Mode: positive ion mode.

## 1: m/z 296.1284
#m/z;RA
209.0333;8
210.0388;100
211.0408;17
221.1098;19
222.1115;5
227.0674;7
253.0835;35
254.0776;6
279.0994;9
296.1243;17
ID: Ion formula probably C18H18NO3+. This ion alone may not settle the call. Much of the strong signal is not assigned to this ion. Eluted at 2.3 min.

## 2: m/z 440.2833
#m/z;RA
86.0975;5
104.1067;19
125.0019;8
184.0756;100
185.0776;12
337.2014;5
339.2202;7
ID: Probably LPC 12:0, C20H42NO7P, as [M+H]+. Eluted at 4.8 min.

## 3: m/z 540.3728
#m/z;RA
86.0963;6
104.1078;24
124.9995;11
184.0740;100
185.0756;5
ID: Ion C26H55NO8P+, likely [M+H]+ of C26H54NO8P; structure open. Likely class: Glycerophospholipids. Eluted at 5.2 min.

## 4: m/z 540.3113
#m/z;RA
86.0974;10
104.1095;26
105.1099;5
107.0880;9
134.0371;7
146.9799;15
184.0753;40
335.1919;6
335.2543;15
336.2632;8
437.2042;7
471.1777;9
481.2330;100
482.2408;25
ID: Losses from the precursor: C3H9N to 481.2330. Ion C26H48NNaO7P+, likely [M+Na]+ of C26H48NO7P; structure open. Likely class: Glycerophospholipids. Eluted at 6.0 min.

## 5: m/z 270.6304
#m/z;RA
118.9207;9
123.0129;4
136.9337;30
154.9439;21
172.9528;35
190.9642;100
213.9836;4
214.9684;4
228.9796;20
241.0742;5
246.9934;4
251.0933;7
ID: Likely inorganic or metal-containing ion. Eluted at 6.6 min.

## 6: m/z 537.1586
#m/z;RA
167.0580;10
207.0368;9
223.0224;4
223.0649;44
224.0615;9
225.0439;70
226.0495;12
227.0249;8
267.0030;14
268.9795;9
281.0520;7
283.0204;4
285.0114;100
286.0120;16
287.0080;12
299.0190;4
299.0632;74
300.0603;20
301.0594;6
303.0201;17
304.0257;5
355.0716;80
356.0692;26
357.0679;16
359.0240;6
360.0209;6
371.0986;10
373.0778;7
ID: Likely siloxane background ion. Eluted at 11.8 min.

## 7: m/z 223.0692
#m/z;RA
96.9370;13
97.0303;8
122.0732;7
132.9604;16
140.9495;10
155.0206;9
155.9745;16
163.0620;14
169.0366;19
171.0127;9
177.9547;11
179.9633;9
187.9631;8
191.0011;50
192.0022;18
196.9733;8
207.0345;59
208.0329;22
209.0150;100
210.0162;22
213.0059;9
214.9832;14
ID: Probably not a sample metabolite as such: iron adduct ion, FeC10H17NO+. A better scan would help confirm this. Eluted at 13.2 min.

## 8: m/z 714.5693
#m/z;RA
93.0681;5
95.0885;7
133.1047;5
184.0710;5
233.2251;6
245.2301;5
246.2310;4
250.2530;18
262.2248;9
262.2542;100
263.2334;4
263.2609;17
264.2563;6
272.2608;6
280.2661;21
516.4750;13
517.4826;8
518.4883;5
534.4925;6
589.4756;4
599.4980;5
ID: Ion formula probably C44H76NO6+. This ion alone may not settle the call. Eluted at 14.2 min.

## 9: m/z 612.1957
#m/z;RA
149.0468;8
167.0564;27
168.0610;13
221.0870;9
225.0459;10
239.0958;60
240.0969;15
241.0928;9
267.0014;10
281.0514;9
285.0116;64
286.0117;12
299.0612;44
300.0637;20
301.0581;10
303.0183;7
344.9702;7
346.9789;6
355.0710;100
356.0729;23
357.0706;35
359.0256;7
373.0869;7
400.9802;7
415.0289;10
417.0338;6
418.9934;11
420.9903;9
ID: Likely siloxane background ion. Eluted at 14.4 min.

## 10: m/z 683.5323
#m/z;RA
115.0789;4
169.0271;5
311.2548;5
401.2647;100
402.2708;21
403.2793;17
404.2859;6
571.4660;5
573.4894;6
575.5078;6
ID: Ion formula probably C43H71O6+. A better scan would help confirm this. Eluted at 14.8 min.

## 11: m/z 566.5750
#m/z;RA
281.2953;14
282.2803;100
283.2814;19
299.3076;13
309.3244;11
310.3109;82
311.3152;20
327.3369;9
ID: Tentatively N-[2-(hexadecanoylamino)ethyl]octadecanamide, CCCCCCCCCCCCCCCCCC(=O)NCCNC(=O)CCCCCCCCCCCCCCC or a related isomer (C36H72N2O2, [M+H]+). What was isolated is the M+1 isotope of that ion. Eluted at 15.1 min.

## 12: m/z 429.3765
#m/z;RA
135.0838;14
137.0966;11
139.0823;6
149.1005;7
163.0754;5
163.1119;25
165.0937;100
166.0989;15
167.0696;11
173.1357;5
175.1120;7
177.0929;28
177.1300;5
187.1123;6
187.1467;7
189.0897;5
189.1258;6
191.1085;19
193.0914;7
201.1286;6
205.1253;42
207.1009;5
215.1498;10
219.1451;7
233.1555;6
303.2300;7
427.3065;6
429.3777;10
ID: Ion formula probably C29H49O2+. Much of the strong signal is not assigned to this ion. Eluted at 15.8 min.

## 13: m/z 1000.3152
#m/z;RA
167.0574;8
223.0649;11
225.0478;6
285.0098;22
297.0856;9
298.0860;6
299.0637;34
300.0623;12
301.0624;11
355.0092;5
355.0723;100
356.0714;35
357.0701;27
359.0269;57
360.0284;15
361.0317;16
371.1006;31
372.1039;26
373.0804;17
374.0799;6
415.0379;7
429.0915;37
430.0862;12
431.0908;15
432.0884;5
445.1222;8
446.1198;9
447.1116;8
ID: Likely siloxane background ion. A better scan would help confirm this. Eluted at 16.4 min.

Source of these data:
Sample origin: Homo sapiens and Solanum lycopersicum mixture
MS platform: maXis
Serum percent: 100
Extract: 70/30 methanol/water, SPE Oasis HLB
Material: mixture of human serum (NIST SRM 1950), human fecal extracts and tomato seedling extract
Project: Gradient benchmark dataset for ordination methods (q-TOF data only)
